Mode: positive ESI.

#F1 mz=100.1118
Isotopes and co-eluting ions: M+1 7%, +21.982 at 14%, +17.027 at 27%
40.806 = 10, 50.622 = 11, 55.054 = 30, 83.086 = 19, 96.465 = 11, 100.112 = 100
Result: The ion is C6H14N+. Confidence 1.00. It comes off at 6.7 min. CE 50.
Fragment ions: 55.054 = C4H7+ loss of C2H7N | 83.086 = C6H11+ loss of NH3 | 100.112 = C6H14N+ (precursor)

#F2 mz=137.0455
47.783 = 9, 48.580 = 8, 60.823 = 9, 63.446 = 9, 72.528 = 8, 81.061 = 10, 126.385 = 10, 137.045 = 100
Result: The ion is C5H5N4O+. A better scan would help confirm this. It comes off at 6.7 min. CE 50.

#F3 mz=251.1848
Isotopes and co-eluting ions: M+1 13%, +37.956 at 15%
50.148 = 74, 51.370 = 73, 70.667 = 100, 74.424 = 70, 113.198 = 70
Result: Best ion formula, uncertain: C12H27O5+. A better scan would help confirm this. Some main peaks are unassigned, so the spectrum may be mixed. It comes off at 6.7 min. CE 50.

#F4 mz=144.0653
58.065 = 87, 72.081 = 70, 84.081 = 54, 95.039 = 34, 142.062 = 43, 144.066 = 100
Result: Tentatively Trimethadione, CN1C(=O)OC(C)(C)C1=O (C6H9NO3, [M+H]+). Confidence 0.65. The spectrum may be mixed. It comes off at 6.7 min. CE 50.
Fragment ions: 58.065 = C3H8N+ loss of C3H2O3 | 72.081 = C4H10N+ loss of C2O3
Candidates for C6H9NO3 [M+H]+, with the chance of each: Trimethadione, CN1C(=O)OC(C)(C)C1=O, p=65% | 3-amino-3,4-dimethyloxolane-2,5-dione, CC1C(=O)OC(=O)C1(C)N, p=4% | 3-ethyl-2-oxo-1,3-oxazolidine-5-carbaldehyde, CCN1CC(C=O)OC1=O, p=3% | something else, p=28%

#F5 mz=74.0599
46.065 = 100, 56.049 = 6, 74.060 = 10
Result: Tentatively Dimethylformamide, CN(C)C=O (C3H7NO, [M+H]+). Confidence 0.53. The spectrum may be mixed. It comes off at 6.7 min. CE 50.
Fragment ions: 46.065 = C2H8N+ loss of CO | 56.049 = C3H6N+ loss of H2O | 74.060 = C3H8NO+ (precursor)
Candidates for C3H7NO [M+H]+, with the chance of each: Dimethylformamide, CN(C)C=O, p=53% | N-Methylacetamide, CNC(C)=O, p=13% | Aminoacetone, CC(=O)CN, p=4% | Propanamide, CCC(N)=O, p=3% | something else, p=27%

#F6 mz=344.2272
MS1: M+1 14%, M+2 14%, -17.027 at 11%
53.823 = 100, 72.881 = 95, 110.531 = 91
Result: Best ion formula, uncertain: C14H34NO8+. A better scan would help confirm this. Some main peaks are unassigned, so the spectrum may be mixed. It comes off at 6.7 min. CE 50.

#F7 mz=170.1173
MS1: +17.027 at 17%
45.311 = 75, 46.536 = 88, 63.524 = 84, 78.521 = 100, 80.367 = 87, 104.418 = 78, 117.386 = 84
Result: The ion is C9H16NO2+. A better scan would help confirm this. Some main peaks are unassigned, so the spectrum may be mixed. It comes off at 6.7 min. CE 50.

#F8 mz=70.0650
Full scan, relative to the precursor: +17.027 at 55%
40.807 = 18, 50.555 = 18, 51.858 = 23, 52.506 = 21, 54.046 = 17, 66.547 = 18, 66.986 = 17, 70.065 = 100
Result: The ion is C4H8N+. May be an in-source fragment. It comes off at 6.7 min. CE 50.

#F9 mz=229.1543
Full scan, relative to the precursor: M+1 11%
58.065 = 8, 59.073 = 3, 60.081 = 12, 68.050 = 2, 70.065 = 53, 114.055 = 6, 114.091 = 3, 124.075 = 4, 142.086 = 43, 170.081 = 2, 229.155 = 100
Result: Tentatively Tmap, CC(C(=O)N1CCCC1C(=O)[O-])[N+](C)(C)C (C11H21N2O3, [M]+). Class: Carboxylic acids and derivatives. Confidence 0.70. It comes off at 6.7 min. CE 50.
Fragment ions: 58.065 = C3H8N+ | 60.081 = C3H10N+ | 70.065 = C4H8N+ | 114.055 = C5H8NO2+ | 114.091 = C6H12NO+ | 124.075 = C7H10NO+ | 142.086 = C7H12NO2+ loss of C4H9NO | 229.155 = C11H21N2O3+ (precursor)
Candidates for C11H20N2O3 [M]+, with the chance of each: Tmap, CC(C(=O)N1CCCC1C(=O)[O-])[N+](C)(C)C, p=70% | something else, p=30%

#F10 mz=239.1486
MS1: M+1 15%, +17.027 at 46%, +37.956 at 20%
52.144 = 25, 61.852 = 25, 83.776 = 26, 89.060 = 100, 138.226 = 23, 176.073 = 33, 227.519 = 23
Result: The ion is C10H23O6+. A better scan would help confirm this. Some main peaks are unassigned, so the spectrum may be mixed. It comes off at 6.7 min. CE 50.

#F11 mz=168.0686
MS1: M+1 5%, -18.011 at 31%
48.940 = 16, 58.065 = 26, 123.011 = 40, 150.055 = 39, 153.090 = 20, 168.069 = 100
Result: Best ion formula, uncertain: C5H14NO3S+. It comes off at 6.7 min. CE 50.

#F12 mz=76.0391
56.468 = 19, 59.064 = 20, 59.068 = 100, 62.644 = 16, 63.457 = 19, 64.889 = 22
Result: Best ion formula, uncertain: C2H6NO2+. Some main peaks are unassigned, so the spectrum may be mixed. It comes off at 6.7 min. CE 50.

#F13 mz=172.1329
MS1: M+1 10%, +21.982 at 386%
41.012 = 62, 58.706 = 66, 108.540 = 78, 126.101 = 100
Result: The ion is C9H18NO2+. A better scan would help confirm this. Some main peaks are unassigned, so the spectrum may be mixed. It comes off at 6.7 min. CE 50.

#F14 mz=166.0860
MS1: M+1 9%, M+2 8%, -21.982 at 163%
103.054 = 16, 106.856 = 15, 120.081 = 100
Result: Likely formula C9H11NO2 ([M+H]+, ion C9H12NO2+). Confidence 0.83. It comes off at 6.7 min. CE 50.
Fragment ions: 103.054 = C8H7+ loss of CH5NO2 | 120.081 = C8H10N+ loss of CH2O2
Candidates for C9H11NO2 [M+H]+, with the chance of each: Phenylalanine, NC(Cc1ccccc1)C(=O)O, p=37% | something else, p=63%

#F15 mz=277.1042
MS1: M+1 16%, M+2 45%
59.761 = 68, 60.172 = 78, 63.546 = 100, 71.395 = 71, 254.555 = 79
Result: The ion is C10H22KO6+. Another ion of the same compound would help confirm this. Some main peaks are unassigned, so the spectrum may be mixed. It comes off at 6.8 min. CE 50.

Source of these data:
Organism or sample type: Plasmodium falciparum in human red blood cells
Instrument: Thermo Orbitrap Exploris 240
Sample: health: infected; material: red blood cells; dose: 41 µM; strain: PfD7-GFP; time: 8 h; chromatography: HILIC; Atlantis Premier BEH Z-HILIC (100 x 2.1mm, 1.7um)
Project: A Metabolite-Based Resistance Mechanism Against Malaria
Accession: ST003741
